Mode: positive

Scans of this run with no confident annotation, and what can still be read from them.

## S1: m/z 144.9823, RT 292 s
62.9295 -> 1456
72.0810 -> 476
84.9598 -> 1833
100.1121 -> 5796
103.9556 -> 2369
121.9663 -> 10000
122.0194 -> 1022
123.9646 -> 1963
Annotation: Reads as inorganic or metal-containing ion. A better scan would help confirm this. Estimated probability 0.78.

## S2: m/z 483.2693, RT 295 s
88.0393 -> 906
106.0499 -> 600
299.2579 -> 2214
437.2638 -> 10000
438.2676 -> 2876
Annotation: Mass differences fit CH2O2 to 437.2638. Formula candidates: C24H39N2O8+ (score 0.62, explains 71%). The first would be C24H38N2O8 as [M+H]+. If C24H39N2O8+: peaks explained: 437.2638 C23H37N2O6+, 299.2579 C18H35O3+, 106.0499 C3H8NO3+, 88.0393 C3H6NO2+. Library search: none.

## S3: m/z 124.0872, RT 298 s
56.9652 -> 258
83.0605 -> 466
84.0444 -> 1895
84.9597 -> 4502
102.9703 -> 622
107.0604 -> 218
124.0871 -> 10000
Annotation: Tentative composition C6H10N3+. This spectrum alone may not be enough to confirm it.

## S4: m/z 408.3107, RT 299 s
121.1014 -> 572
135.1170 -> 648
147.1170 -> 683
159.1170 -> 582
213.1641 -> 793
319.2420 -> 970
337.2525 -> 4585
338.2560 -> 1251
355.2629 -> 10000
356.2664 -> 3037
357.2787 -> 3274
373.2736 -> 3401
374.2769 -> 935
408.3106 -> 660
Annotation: Tentatively 7alpha-hydroxy-3-oxo-5beta-cholan-24-oate, CC(CCC(=O)O)C1CCC2C3C(O)CC4CC(=O)CCC4(C)C3CCC12C or a related isomer (C24H38O4, [M+NH4]+). Class: Steroids and steroid derivatives. Estimated probability 0.69.
Chance of each structure for C24H38O4 [M+NH4]+: 0.42 7alpha-hydroxy-3-oxo-5beta-cholan-24-oate, CC(CCC(=O)O)C1CCC2C3C(O)CC4CC(=O)CCC4(C)C3CCC12C; 0.24 12alpha-hydroxy-3-oxo-5beta-cholan-24-oate, CC(CCC(=O)O)C1CCC2C3CCC4CC(=O)CCC4(C)C3CC(O)C12C; 0.06 3beta-Hydroxy-11-oxo-5beta-cholan-24-oic Acid, CC(CCC(=O)O)C1CCC2C3CCC4CC(O)CCC4(C)C3C(=O)CC12C; 0.05 CC(CCC(=O)O)C1CCC2C3CC(=O)C4CC(O)CCC4(C)C3CCC12C; 0.23 not listed
Peak formulas, by exact mass: m/z 408.3106 C24H42NO4+ (precursor); m/z 373.2736 C24H37O3+ loss of H2O + NH3; m/z 355.2629 C24H35O2+ loss of 2 H2O + NH3; m/z 337.2525 C24H33O+ loss of H9NO3; m/z 319.2420 C24H31+ loss of H11NO4; m/z 213.1641 C16H21+; m/z 159.1170 C12H15+; m/z 147.1170 C11H15+; m/z 135.1170 C10H15+; m/z 121.1014 C9H13+

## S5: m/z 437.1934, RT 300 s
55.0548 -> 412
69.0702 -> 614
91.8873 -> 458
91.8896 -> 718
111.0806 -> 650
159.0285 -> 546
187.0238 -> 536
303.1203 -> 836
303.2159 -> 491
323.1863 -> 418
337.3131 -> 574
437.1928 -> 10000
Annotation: C24H30NaO6+; most likely C24H30O6 as [M+Na]+. No structure assigned. A better scan would help confirm this. Estimated probability 0.78.
Chance of each structure for C24H30O6 [M+Na]+: 0.07 Eplerenone, COC(=O)C1CC2=CC(=O)CCC2(C)C23OC2CC2(C)C(CCC24CCC(=O)O4)C13; 0.04 CCc1ccc(C2OC3COC(c4ccc(CC)cc4)OC3C(C(O)CO)O2)cc1; 0.03 Dimethyldibenzylidene sorbitol, Cc1ccc(C2OC3COC(c4ccc(C)c(C)c4)OC3C(C(O)CO)O2)cc1C; 0.86 not listed
Peak formulas, by exact mass: m/z 437.1928 C24H30NaO6+ (precursor); m/z 323.1863 C18H27O5+; m/z 303.1203 C15H20NaO5+; m/z 187.0238 C7H7O6+; m/z 159.0285 C6H7O5+; m/z 111.0806 C7H11O+; m/z 69.0702 C5H9+; m/z 55.0548 C4H7+

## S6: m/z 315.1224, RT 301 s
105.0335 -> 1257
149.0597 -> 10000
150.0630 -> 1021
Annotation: [M+H]+ of C18H18O5, probably Diethylene glycol dibenzoate, O=C(OCCOCCOC(=O)c1ccccc1)c1ccccc1. Estimated probability 0.84.
Chance of each structure for C18H18O5 [M+H]+: 0.84 Diethylene glycol dibenzoate, O=C(OCCOCCOC(=O)c1ccccc1)c1ccccc1; 0.16 not listed
Peak formulas, by exact mass: m/z 149.0597 C9H9O2+; m/z 105.0335 C7H5O+ benzoyl

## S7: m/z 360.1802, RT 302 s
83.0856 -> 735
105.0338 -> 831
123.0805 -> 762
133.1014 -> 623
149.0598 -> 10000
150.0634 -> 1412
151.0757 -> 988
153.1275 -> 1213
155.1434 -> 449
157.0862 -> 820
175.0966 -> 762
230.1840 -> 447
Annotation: Tentative composition C20H26NO5+. Estimated probability 0.68.
Peak formulas, by exact mass: m/z 175.0966 C8H15O4+; m/z 157.0862 C8H13O3+; m/z 155.1434 C10H19O+; m/z 153.1275 C10H17O+; m/z 151.0757 C9H11O2+; m/z 149.0598 C9H9O2+; m/z 133.1014 C10H13+; m/z 123.0805 C8H11O+; m/z 105.0338 C7H5O+; m/z 83.0856 C6H11+

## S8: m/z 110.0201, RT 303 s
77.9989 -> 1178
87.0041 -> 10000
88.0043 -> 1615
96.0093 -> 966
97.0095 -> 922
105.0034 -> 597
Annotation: Reads as magnesium adduct ion (MgC2H4N3O+). Estimated probability 0.91.

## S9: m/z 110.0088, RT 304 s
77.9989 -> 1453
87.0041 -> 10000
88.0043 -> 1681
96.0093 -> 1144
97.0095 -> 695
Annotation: Reads as magnesium adduct ion (MgC3H4NO2+). Estimated probability 0.94.

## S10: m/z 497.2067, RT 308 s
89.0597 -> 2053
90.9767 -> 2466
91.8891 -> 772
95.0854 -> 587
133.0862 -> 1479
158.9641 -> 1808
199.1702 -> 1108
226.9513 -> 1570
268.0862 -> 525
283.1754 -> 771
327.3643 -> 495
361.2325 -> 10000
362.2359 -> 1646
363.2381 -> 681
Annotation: Small ions: 133.0862 C6H13O3+, 95.0854 C7H11+, 89.0597 C4H9O2+. Possible markers: 89.0597 (polyethylene glycol unit). Formula: undetermined. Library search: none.

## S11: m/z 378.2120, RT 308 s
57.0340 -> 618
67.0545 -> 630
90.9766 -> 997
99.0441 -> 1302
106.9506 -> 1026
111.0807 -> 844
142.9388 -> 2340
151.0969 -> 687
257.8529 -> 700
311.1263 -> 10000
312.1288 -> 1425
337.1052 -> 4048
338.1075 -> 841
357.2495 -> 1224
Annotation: Tentative composition C17H32NO8+. A better scan would help confirm this. Some main peaks are unassigned, so the spectrum may be mixed.

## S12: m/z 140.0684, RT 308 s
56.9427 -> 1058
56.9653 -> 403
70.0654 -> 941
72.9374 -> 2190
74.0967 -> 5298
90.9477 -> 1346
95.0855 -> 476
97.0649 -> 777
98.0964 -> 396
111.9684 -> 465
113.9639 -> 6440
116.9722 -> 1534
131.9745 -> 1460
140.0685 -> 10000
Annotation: Small ions: 70.0654 C4H8N+. Formula: undetermined. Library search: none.

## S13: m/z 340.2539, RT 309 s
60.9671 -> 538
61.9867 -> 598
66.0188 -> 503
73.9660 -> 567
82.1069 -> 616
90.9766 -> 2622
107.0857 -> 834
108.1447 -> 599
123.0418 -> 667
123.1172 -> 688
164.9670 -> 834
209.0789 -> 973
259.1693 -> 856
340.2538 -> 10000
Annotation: Composition C18H36NaO4+; not identified further. What was isolated is the M+1 isotope of that ion.

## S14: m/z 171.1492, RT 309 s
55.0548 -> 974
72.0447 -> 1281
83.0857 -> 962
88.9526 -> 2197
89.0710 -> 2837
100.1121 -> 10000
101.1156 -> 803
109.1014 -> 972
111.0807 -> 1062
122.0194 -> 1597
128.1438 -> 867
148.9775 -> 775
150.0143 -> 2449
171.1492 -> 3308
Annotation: C9H19N2O+; most likely C9H18N2O as [M+H]+. No structure assigned. Estimated probability 0.84.
Peak formulas, by exact mass: m/z 171.1492 C9H19N2O+ (precursor); m/z 128.1438 C8H18N+ loss of HNCO; m/z 111.0807 C7H11O+ loss of C2H8N2; m/z 109.1014 C8H13+ loss of CH6N2O; m/z 100.1121 C6H14N+ loss of C3H5NO; m/z 89.0710 C3H9N2O+ loss of C6H10; m/z 83.0857 C6H11+ loss of C3H8N2O; m/z 72.0447 C3H6NO+ loss of C6H13N; m/z 55.0548 C4H7+

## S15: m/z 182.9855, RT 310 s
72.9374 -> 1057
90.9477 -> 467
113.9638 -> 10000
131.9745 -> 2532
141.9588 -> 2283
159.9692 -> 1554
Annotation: Reads as inorganic or metal-containing ion. Estimated probability 0.80.

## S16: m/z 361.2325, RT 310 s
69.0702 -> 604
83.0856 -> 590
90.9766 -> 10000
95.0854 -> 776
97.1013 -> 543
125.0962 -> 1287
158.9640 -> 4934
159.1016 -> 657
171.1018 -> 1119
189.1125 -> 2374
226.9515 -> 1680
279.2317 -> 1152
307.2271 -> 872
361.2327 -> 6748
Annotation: Small ions: 171.1018 C9H15O3+, 159.1016 C8H15O3+, 125.0962 C8H13O+, 97.1013 C7H13+, 95.0854 C7H11+, 83.0856 C6H11+, 69.0702 C5H9+. Formula: undetermined. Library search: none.

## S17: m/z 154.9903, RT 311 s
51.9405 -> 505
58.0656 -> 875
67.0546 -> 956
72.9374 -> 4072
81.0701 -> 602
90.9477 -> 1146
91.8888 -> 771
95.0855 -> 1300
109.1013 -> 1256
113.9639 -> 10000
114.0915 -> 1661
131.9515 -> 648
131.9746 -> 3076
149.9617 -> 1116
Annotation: Reads as iron adduct ion (FeC4H7N2O+). Estimated probability 0.96.

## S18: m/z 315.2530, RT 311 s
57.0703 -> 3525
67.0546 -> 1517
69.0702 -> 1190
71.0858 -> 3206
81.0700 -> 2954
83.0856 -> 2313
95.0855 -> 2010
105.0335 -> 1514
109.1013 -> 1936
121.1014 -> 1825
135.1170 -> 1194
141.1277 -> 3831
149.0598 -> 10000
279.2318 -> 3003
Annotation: Composition C18H35O4+; not identified further. Estimated probability 0.98.
Peak formulas, by exact mass: m/z 279.2318 C18H31O2+ loss of 2 H2O; m/z 141.1277 C9H17O+; m/z 135.1170 C10H15+; m/z 121.1014 C9H13+; m/z 109.1013 C8H13+; m/z 105.0335 C7H5O+; m/z 95.0855 C7H11+; m/z 83.0856 C6H11+; m/z 81.0700 C6H9+; m/z 71.0858 C5H11+; m/z 69.0702 C5H9+; m/z 67.0546 C5H7+; m/z 57.0703 C4H9+

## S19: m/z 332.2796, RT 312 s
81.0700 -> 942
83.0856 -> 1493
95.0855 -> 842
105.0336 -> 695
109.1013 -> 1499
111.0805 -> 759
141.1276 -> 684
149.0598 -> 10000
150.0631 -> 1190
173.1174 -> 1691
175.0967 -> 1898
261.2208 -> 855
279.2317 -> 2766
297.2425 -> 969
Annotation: C18H38NO4+; most likely C18H34O4 as [M+NH4]+. No structure assigned.

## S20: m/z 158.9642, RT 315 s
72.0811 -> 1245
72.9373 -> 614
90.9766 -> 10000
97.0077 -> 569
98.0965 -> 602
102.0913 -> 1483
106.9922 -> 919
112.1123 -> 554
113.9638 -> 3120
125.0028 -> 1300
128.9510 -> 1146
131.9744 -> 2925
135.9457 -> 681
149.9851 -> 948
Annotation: Reads as inorganic or metal-containing ion. A better scan would help confirm this. Estimated probability 0.78.

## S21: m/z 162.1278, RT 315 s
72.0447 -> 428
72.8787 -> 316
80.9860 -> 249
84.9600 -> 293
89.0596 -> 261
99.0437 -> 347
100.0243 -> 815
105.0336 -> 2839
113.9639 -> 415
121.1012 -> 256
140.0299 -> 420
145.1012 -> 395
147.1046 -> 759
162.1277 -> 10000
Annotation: Mass differences fit NH3 to 145.1012. Small ions: 145.1012 C11H13+, 121.1012 C9H13+. Formula: undetermined. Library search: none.

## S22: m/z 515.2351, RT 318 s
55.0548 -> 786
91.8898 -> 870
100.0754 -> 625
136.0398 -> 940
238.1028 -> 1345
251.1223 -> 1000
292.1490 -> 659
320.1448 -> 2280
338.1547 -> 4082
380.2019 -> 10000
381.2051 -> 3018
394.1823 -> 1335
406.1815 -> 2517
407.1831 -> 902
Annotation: C31H32FN2O4+; most likely C31H31FN2O4 as [M+H]+. No structure assigned. Estimated probability 0.81.
Chance of each structure for C31H31FN2O4 [M+H]+: 0.16 CC(C)c1c(C(=O)Nc2ccc(O)cc2)c(-c2ccccc2)c(-c2ccc(F)cc2)n1CCCCC(=O)O (in silico); 0.84 not listed
Peak formulas, by exact mass: m/z 394.1823 C24H25FNO3+; m/z 320.1448 C21H19FNO+; m/z 292.1490 C20H19FN+; m/z 251.1223 C18H16F+; m/z 238.1028 C16H13FN+; m/z 100.0754 C5H10NO+; m/z 55.0548 C4H7+

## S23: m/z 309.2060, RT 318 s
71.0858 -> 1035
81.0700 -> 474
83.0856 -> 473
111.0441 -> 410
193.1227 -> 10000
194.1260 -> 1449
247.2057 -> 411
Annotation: C18H29O4+; most likely C18H28O4 as [M+H]+. No structure assigned. Estimated probability 0.83.
Peak formulas, by exact mass: m/z 247.2057 C17H27O+ loss of CH2O3; m/z 193.1227 C12H17O2+; m/z 111.0441 C6H7O2+; m/z 83.0856 C6H11+; m/z 81.0700 C6H9+; m/z 71.0858 C5H11+

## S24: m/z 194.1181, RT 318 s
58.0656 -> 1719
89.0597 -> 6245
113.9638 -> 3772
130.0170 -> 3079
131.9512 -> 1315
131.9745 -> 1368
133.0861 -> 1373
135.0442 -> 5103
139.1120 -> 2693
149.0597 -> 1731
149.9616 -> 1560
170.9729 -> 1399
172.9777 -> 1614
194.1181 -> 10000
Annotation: Tentative composition C11H16NO2+. A better scan would help confirm this.

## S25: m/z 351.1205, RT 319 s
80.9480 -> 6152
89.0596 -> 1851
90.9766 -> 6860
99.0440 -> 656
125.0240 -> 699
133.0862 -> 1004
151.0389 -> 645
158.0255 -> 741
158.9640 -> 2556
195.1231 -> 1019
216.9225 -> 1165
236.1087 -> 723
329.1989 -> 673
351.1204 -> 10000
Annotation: Composition C19H20NaO5+; not identified further. This ion alone may not settle the call. Some main peaks are unassigned, so the spectrum may be mixed.

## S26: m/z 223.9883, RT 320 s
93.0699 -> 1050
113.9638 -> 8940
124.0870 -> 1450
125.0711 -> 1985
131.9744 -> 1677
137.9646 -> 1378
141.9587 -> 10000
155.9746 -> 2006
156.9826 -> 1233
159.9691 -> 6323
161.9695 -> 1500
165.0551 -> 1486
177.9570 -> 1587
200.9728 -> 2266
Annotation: Reads as inorganic or metal-containing ion. Estimated probability 0.80.

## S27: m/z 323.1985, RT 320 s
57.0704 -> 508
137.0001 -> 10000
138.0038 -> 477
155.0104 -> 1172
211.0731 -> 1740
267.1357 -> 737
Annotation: [M+H]+ of C15H31O5P, probably butyl 3-dibutoxyphosphorylpropanoate, CCCCOC(=O)CCP(=O)(OCCCC)OCCCC. Class: Organic phosphonic acids and derivatives. Estimated probability 0.71.
Chance of each structure for C15H31O5P [M+H]+: 0.71 butyl 3-dibutoxyphosphorylpropanoate, CCCCOC(=O)CCP(=O)(OCCCC)OCCCC; 0.29 not listed
Peak formulas, by exact mass: m/z 267.1357 C11H24O5P+ loss of C4H8; m/z 211.0731 C7H16O5P+; m/z 155.0104 C3H8O5P+; m/z 137.0001 C3H6O4P+; m/z 57.0704 C4H9+

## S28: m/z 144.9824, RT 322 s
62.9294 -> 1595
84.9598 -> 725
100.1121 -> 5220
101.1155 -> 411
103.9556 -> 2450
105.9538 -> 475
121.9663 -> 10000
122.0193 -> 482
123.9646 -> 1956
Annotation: Reads as inorganic or metal-containing ion. A better scan would help confirm this. Estimated probability 0.78.

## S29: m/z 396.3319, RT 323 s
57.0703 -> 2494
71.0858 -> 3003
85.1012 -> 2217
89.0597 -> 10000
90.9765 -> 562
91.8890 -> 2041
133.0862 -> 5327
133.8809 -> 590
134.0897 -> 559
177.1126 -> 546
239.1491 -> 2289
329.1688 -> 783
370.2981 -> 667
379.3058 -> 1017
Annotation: Tentatively 2-[2-[2-[2-(2-decoxyethoxy)ethoxy]ethoxy]ethoxy]ethanol, CCCCCCCCCCOCCOCCOCCOCCOCCO or a related isomer (C20H42O6, [M+NH4]+). Estimated probability 0.50.
Chance of each structure for C20H42O6 [M+NH4]+: 0.50 2-[2-[2-[2-(2-decoxyethoxy)ethoxy]ethoxy]ethoxy]ethanol, CCCCCCCCCCOCCOCCOCCOCCOCCO; 0.06 CCCCC(C)CCCCOCCOCCOCCOCCOCCO; 0.05 CCCCCCC(C)CCOCCOCCOCCOCCOCCO; 0.04 CC(C)CCCCCCCOCCOCCOCCOCCOCCO; 0.04 CCCCCC(C)CCCOCCOCCOCCOCCOCCO; 0.31 not listed
Peak formulas, by exact mass: m/z 379.3058 C20H43O6+ loss of NH3; m/z 239.1491 C10H23O6+; m/z 177.1126 C8H17O4+; m/z 133.0862 C6H13O3+; m/z 89.0597 C4H9O2+; m/z 85.1012 C6H13+; m/z 71.0858 C5H11+; m/z 57.0703 C4H9+
